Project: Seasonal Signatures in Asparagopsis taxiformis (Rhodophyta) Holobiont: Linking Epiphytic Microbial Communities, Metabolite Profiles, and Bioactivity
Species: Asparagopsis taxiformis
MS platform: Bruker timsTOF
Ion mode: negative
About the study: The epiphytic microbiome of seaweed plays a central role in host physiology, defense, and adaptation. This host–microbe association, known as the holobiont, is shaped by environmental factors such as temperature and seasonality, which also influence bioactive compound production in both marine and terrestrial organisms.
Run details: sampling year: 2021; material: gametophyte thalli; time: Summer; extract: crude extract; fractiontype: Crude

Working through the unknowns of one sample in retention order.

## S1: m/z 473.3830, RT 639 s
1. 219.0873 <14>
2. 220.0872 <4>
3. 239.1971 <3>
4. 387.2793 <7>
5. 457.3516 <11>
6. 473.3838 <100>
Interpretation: Composition C27H53O6-; not identified further. This scan alone may not settle the call.

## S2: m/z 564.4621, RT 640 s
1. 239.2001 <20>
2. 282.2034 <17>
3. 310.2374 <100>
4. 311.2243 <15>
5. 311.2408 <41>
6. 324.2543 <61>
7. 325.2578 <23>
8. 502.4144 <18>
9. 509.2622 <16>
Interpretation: Best ion formula, uncertain: C34H62NO5-. This scan alone may not settle the call.

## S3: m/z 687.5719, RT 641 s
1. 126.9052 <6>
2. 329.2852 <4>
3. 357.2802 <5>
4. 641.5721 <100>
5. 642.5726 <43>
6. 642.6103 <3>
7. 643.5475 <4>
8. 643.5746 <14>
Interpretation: Reads as inorganic or metal-containing ion. (p = 0.80)

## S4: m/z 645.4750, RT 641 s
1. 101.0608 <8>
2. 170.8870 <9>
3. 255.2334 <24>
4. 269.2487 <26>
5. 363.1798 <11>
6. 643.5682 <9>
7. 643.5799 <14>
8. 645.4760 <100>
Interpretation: Best ion formula, uncertain: C36H69O7S-. This scan alone may not settle the call. (p = 0.69).
Peak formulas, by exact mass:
- 645.4760: precursor
- 269.2487: C17H33O2-
- 255.2334: C16H31O2-
- 101.0608: C5H9O2-

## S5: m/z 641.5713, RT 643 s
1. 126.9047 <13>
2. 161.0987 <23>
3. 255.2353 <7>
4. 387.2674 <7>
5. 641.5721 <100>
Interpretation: Best ion formula, uncertain: C39H77O6-. This scan alone may not settle the call.

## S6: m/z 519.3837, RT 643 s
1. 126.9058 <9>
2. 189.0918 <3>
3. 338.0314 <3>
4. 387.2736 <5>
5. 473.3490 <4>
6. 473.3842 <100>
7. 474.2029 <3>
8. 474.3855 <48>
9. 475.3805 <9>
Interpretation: Formula candidates: C28H56O6P- (58% of fragment height).

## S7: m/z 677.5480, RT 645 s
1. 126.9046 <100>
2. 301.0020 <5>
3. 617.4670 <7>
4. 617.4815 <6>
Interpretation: Reads as inorganic or metal-containing ion. This scan alone may not settle the call. (p = 0.78)

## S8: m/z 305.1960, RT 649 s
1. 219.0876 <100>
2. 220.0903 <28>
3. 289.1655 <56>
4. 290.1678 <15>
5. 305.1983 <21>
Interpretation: Best ion formula, uncertain: C15H29O6-. This scan alone may not settle the call. (p = 0.79).
Peak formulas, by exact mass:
- 305.1983: precursor
- 289.1655: C14H25O6- (CH4 lost)
- 219.0876: C9H15O6- (C6H14 lost)
